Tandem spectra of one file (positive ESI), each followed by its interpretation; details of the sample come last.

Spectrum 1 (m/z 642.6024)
313.2739[0.06] C19H37O3+
341.3037[0.15] C21H41O3+
369.3381[0.07] C23H45O3+
607.5670[1.00] C39H75O4+
642.5984[0.12] precursor
Annotation?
Tentative composition C39H80NO5+. Observed at 8.9 min.

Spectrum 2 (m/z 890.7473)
293.2112[0.16] C18H29O3+
563.5042[0.31] C36H67O4+
577.5186[0.05] C37H69O4+
591.4644[0.41] C36H63O6+
605.4780[0.11] C37H65O6+
617.4783[0.14] C38H65O6+
631.4947[0.53] C39H67O6+
855.7138[0.08] C54H95O7+
873.7255[0.15] C54H97O8+
890.7443[1.00] precursor
What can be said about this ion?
Tentative composition C54H100NO8+. Observed at 8.8 min.

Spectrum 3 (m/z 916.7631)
293.2115[0.13] C18H29O3+
589.5181[0.32] C38H69O4+
601.5144[0.03]
617.4774[0.22] C38H65O6+
619.4916[0.27] C38H67O6+
629.4790[0.33] C39H65O6+
631.4941[0.19] C39H67O6+
881.7377[0.12]
899.7413[0.15] C56H99O8+
916.7609[1.00] precursor
Which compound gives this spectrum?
Tentative composition C56H102NO8+. Observed at 8.8 min.

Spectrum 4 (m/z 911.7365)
293.2127[0.07] C18H29O3+
601.5202[0.21] C39H69O4+
611.4692[0.01]
629.4789[0.37] C39H65O6+
631.4945[0.28] C39H67O6+
655.4908[0.02] C41H67O6+
893.7250[0.15] C57H97O7+
908.8352[0.01]
911.7339[1.00] precursor
Annotation?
Tentative composition C57H99O8+. Observed at 8.8 min.

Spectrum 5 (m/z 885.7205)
293.2121[0.14] C18H29O3+
575.5050[0.36] C37H67O4+
603.4657[0.02]
605.4789[0.38] C37H65O6+
629.4788[0.80] C39H65O6+
631.4954[0.02]
867.7087[0.23] C55H95O7+
885.7198[1.00] precursor
Identity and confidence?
Tentative composition C55H97O8+. Observed at 8.7 min.

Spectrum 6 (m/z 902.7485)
293.2118[0.21] C18H29O3+
575.5041[0.63] C37H67O4+
603.4626[0.08] C37H63O6+
605.4783[0.74] C37H65O6+
629.4786[1.00] C39H65O6+
631.4939[0.11] C39H67O6+
867.7097[0.13] C55H95O7+
885.7205[0.19] C55H97O8+
902.7462[0.38] precursor
What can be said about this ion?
Tentative composition C55H100NO8+. Observed at 8.7 min.

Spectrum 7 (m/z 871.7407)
277.2170[0.08] C18H29O2+
491.3730[0.02]
577.5209[0.32] C37H69O4+
589.4843[0.31] C37H65O5+
597.4908[0.01]
615.5009[0.51] C39H67O5+
747.6168[0.05] C46H83O7+
757.6353[0.02]
853.7310[0.11] C55H97O6+
871.7417[1.00] precursor
Identity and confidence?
Tentative composition C55H99O7+. Observed at 8.8 min.

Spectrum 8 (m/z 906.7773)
277.2166[0.07] C18H29O2+
491.3746[0.21] C30H51O5+
577.5198[0.42] C37H69O4+
589.4836[0.41] C37H65O5+
615.4993[0.57]
747.6143[0.47] C46H83O7+
853.7286[0.10] C55H97O6+
871.7398[0.49] C55H99O7+
888.7642[0.04] C55H102NO7+
906.7758[1.00] precursor
Which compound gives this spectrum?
Composition C55H104NO8+; not identified further. Confidence 0.99. Observed at 8.8 min.

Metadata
Study organism: Homo sapiens/Rattus norvegicus
Study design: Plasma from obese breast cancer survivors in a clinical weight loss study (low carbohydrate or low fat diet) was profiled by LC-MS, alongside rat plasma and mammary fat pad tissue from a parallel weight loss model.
Method: QTOF positive mode
Dataset: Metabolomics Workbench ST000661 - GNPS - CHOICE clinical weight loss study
